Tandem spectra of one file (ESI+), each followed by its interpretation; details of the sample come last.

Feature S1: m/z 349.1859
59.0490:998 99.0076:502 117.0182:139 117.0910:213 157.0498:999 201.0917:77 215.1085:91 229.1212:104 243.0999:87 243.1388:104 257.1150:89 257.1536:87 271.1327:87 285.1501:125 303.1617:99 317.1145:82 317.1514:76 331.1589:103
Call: Likely formula C16H28O8 ([M+H]+, ion C16H29O8+). tR 8.5 min.
Annotated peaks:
- 59.0490 C3H7O+
- 99.0076 C4H3O3+
- 117.0182 C4H5O4+
- 117.0910 C6H13O2+
- 157.0498 C7H9O4+
- 201.0917 C13H13O2+

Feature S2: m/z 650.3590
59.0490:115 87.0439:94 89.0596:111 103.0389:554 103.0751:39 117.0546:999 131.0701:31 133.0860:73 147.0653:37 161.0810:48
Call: [M+NH4]+ of C27H52O16, probably COC(=O)COCCOCCOCCOCCOCCOCCOCCOCCOCCOCCOCCOCC(=O)O. Likely class: Carboxylic acids and derivatives. tR 8.6 min.
Ranked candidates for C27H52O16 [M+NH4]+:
- 0.71 COC(=O)COCCOCCOCCOCCOCCOCCOCCOCCOCCOCCOCCOCC(=O)O
- 0.29 not listed
Annotated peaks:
- 59.0490 C3H7O+
- 87.0439 C4H7O2+
- 89.0596 C4H9O2+
- 103.0389 C4H7O3+
- 117.0546 C5H9O3+
- 133.0860 C6H13O3+
- 161.0810 C7H13O4+

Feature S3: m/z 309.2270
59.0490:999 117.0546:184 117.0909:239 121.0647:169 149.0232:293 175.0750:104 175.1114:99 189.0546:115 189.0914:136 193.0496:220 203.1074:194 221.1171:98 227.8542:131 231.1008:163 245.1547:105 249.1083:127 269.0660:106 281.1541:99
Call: The ion is C15H33O6+. This scan alone may not settle the call. tR 8.6 min.

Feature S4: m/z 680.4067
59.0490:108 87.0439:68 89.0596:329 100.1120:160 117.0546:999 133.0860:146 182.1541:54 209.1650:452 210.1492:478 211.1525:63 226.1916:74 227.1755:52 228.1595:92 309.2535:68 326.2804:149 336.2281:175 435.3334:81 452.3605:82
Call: Tentative composition C29H62NO16+. tR 8.7 min.
Annotated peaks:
- 59.0490 C3H7O+
- 87.0439 C4H7O2+
- 89.0596 C4H9O2+
- 117.0546 C5H9O3+
- 133.0860 C6H13O3+
- 182.1541 C11H20NO+
- 210.1492 C12H20NO2+
- 228.1595 C12H22NO3+
- 336.2281 C20H32O4+•

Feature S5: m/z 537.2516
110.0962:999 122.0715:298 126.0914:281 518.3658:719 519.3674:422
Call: Tentative composition C22H42NaO13+. Another ion of the same compound would help confirm this. tR 8.8 min.

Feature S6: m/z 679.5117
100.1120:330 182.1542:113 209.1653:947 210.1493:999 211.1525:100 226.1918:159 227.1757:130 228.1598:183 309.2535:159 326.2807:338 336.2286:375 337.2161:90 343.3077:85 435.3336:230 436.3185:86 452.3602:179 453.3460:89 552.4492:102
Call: Likely formula C36H66N6O6 ([M+H]+, ion C36H67N6O6+). This scan alone may not settle the call. tR 8.8 min.
Ranked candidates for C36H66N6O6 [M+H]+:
- 0.16 O=C1CCCCC(=O)NCCCCCCNC(=O)CCCCC(=O)NCCCCCCNC(=O)CCCCC(=O)NCCCCCCN1
- 0.84 not listed
Annotated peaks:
- 100.1120 C6H14N+
- 182.1542 C11H20NO+
- 209.1653 C12H21N2O+
- 210.1493 C12H20NO2+
- 226.1918 C12H24N3O+
- 227.1757 C12H23N2O2+
- 228.1598 C12H22NO3+
- 309.2535 C18H33N2O2+
- 326.2807 C18H36N3O2+
- 336.2286 C18H30N3O3+
- 337.2161 C23H29O2+
- 435.3336 C24H43N4O3+
- 452.3602 C24H46N5O3+
- 552.4492 C30H58N5O4+

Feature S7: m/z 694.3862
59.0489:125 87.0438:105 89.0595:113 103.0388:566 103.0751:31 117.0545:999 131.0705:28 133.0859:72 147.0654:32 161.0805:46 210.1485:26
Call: Tentatively COC(=O)COCCOCCOCCOCCOCCOCCOCCOCCOCCOCCOCCOCCOCC(=O)O (C29H56O17, [M+NH4]+). Likely class: Carboxylic acids and derivatives. tR 8.9 min.
Ranked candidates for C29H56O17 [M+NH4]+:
- 0.62 COC(=O)COCCOCCOCCOCCOCCOCCOCCOCCOCCOCCOCCOCCOCC(=O)O
- 0.38 not listed
Annotated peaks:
- 59.0489 C3H7O+
- 87.0438 C4H7O2+
- 89.0595 C4H9O2+
- 103.0388 C4H7O3+
- 117.0545 C5H9O3+
- 133.0859 C6H13O3+
- 161.0805 C7H13O4+

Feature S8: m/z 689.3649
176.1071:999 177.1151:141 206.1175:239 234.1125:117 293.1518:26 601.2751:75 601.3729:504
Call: Candidate ion formulas, none certain: C36H53N2O11+, score 0.16. tR 9.1 min.

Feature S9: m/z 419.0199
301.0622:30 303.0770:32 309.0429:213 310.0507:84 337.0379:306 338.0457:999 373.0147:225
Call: Candidate ion formulas, none certain: C19H13Cl2N2O5+, score 0.51. Top candidate: [M+H]+ of C19H12Cl2N2O5. Under C19H13Cl2N2O5+: main product ions: 373.0147 C18H11Cl2N2O3+, 337.0379 C18H10ClN2O3+, 309.0429 C17H10ClN2O2+. Mass differences fit CH2O2 to 373.0147. tR 9.1 min.

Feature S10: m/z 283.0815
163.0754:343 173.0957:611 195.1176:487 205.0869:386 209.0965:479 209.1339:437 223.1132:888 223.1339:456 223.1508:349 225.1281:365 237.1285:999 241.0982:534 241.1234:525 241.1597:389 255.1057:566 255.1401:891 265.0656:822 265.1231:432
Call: The ion is C13H15O7+. This scan alone may not settle the call. tR 9.2 min.

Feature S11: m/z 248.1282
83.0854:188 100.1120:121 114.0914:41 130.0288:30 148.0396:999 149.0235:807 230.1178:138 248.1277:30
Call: [M+H]+ of C14H17NO3, probably 2-(cyclohexylcarbamoyl)benzoic acid, O=C(O)c1ccccc1C(=O)NC1CCCCC1. Likely class: Benzene and substituted derivatives. tR 9.2 min.
Ranked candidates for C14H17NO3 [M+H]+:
- 0.76 2-(cyclohexylcarbamoyl)benzoic acid, O=C(O)c1ccccc1C(=O)NC1CCCCC1
- 0.24 not listed
Annotated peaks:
- 83.0854 C6H11+
- 100.1120 C6H14N+
- 114.0914 C6H12NO+
- 148.0396 C8H6NO2+
- 149.0235 C8H5O3+ (loss of C6H13N)
- 230.1178 C14H16NO2+ (loss of H2O)
- 248.1277 C14H18NO3+ precursor

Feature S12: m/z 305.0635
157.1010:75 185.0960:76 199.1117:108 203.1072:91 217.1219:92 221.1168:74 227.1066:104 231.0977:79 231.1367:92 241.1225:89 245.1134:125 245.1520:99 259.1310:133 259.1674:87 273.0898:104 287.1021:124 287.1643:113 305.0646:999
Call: The ion is C13H14NaO7+. Another ion of the same compound would help confirm this. tR 9.2 min.

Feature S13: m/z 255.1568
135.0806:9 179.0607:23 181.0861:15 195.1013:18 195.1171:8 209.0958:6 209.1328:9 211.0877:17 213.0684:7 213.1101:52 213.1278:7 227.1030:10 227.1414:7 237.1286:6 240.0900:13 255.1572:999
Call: Tentative composition C12H24NaO4+. tR 9.4 min.

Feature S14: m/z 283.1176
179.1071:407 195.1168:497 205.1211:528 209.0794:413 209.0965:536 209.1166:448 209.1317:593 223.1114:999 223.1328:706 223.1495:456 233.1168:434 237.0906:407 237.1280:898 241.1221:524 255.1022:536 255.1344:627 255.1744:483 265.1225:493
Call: Tentative composition C14H19O6+. This scan alone may not settle the call. tR 9.4 min.

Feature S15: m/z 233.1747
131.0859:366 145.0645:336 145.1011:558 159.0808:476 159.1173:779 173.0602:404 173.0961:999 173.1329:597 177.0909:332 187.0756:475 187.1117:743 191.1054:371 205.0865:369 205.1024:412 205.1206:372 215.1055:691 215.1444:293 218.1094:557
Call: Not annotated. tR 9.4 min.

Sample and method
Source given for the study: environmental samples
Instrument: Q Exactive
Preparation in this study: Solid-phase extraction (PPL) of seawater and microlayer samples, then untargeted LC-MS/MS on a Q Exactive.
Material: total organic matter
Setting: seaspray mesocosm
Extract: solid-phase extraction (PPL)
Study: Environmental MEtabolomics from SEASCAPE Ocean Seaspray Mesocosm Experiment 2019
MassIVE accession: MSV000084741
